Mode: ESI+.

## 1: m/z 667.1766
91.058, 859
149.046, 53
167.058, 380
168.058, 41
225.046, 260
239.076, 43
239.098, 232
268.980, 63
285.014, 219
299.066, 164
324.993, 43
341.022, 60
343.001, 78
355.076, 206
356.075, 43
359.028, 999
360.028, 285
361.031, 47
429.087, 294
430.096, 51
Likely siloxane background ion. Eluted at 113 s.

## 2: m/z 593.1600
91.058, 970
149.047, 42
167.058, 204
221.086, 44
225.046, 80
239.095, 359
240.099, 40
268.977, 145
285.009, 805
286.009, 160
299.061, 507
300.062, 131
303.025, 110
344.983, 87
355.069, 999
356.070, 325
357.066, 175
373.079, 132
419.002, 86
Likely siloxane background ion. Eluted at 113 s.

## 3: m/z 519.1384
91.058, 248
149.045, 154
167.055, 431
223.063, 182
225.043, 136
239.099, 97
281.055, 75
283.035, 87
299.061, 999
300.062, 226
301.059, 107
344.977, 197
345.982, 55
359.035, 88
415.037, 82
Likely siloxane background ion. Eluted at 113 s.

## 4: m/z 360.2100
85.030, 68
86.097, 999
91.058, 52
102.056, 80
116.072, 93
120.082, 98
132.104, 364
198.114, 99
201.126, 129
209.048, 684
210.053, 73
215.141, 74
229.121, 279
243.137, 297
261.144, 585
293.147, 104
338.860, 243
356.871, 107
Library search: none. No confident formula. By mass alone: 102.056 C4H8NO2+, 86.097 C5H12N+. Possible markers: 86.097 (leucine or isoleucine immonium). Eluted at 114 s.

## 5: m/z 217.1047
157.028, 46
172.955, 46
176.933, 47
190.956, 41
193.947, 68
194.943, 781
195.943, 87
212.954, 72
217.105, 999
Likely inorganic or metal-containing ion. Eluted at 114 s.

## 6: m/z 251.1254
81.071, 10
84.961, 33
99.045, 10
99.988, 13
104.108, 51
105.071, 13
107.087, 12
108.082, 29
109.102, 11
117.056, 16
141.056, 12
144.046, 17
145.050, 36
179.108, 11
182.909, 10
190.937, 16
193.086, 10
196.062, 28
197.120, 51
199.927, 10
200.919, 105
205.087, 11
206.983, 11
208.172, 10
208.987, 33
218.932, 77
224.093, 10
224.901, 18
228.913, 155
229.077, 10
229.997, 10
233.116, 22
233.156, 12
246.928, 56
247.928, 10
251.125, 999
Ion formula probably C12H20NaO4+. This ion alone may not settle the call. Eluted at 114 s.

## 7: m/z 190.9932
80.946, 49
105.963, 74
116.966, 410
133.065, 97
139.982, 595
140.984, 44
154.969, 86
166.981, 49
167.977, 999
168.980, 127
Likely inorganic or metal-containing ion. Eluted at 114 s.

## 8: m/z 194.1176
76.040, 76 = C2H6NO2+
89.060, 100
91.055, 123 = C7H7+
105.034, 152 = C7H5O+ loss of C4H11NO
107.049, 29 = C7H7O+ loss of C4H9NO
113.964, 30
133.086, 33
135.044, 491 = C8H7O2+ loss of C3H9N
136.047, 46
138.066, 107
141.970, 25
170.973, 43
176.070, 33
194.117, 999 = C11H16NO2+ precursor
Likely formula C11H15NO2 ([M+H]+, ion C11H16NO2+). Eluted at 115 s.

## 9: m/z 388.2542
86.098, 46
89.060, 999 = C4H9O2+ (piece *CCOCCO)
90.064, 45
133.086, 630 = C6H13O3+ (piece *CCOCCOCCO)
149.046, 47
167.055, 165 = C5H11O6+
177.112, 230 = C8H17O4+ (piece *CCOCCOCCOCCO)
223.067, 278
225.043, 317
227.024, 64
299.061, 216
300.065, 50
340.824, 76
371.234, 274
372.238, 95
[M+NH4]+ of C16H34O9, probably Octaethylene glycol, OCCOCCOCCOCCOCCOCCOCCOCCO. Eluted at 115 s.
Chance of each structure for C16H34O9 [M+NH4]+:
Octaethylene glycol, OCCOCCOCCOCCOCCOCCOCCOCCO (76%)
other (24%)

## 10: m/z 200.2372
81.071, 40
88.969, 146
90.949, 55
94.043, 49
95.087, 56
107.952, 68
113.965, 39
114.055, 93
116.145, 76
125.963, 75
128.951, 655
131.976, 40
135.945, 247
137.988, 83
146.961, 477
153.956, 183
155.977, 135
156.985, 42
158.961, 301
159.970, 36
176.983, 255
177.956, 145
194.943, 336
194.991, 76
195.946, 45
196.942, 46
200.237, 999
Likely inorganic or metal-containing ion. Eluted at 115 s.

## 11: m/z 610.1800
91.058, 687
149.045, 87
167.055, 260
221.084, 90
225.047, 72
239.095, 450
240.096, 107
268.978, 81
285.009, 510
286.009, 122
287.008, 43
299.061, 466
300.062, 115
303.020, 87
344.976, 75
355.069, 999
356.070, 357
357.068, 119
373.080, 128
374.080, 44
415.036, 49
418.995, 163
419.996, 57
Likely siloxane background ion. Eluted at 116 s.

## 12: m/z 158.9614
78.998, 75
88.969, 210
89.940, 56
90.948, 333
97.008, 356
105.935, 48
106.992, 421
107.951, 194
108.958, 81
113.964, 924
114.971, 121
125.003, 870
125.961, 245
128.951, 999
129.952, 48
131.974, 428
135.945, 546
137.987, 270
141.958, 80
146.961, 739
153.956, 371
Likely inorganic or metal-containing ion. Eluted at 116 s.

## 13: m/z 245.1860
86.097, 999 = C5H12N+
87.101, 67
124.087, 452
132.104, 63
245.186, 79 = C12H25N2O3+ precursor
Tentatively Leucylleucine, CC(C)CC(N)C(=O)NC(CC(C)C)C(=O)O or a related isomer (C12H24N2O3, [M+H]+). Class: Carboxylic acids and derivatives. Eluted at 116 s.
Chance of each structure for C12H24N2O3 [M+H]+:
Leucylleucine, CC(C)CC(N)C(=O)NC(CC(C)C)C(=O)O (52%)
H-Leu-Ile-OH, CCC(C)C(NC(=O)C(N)CC(C)C)C(=O)O (5%)
H-Ile-Leu-OH, CCC(C)C(N)C(=O)NC(CC(C)C)C(=O)O (4%)
Isoleucylisoleucine, CCC(C)C(N)C(=O)NC(C(=O)O)C(C)CC (3%)
other (36%)

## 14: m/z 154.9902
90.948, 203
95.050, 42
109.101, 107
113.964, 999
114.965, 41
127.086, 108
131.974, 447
Reads as iron adduct ion (FeC4H7N2O+). Eluted at 116 s.

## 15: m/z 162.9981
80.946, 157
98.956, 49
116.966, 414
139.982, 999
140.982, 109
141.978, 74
Likely inorganic or metal-containing ion. Eluted at 117 s.

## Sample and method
Study organism: Homo sapiens
MS platform: Q Exactive
Preparation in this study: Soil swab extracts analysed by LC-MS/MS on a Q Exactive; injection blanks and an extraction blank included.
Treatment: corpse decomposition
Health: pre rupture
Time: 4 days since placement
Setting: pine forest
Material: soil beneath corpse left hip
Dataset: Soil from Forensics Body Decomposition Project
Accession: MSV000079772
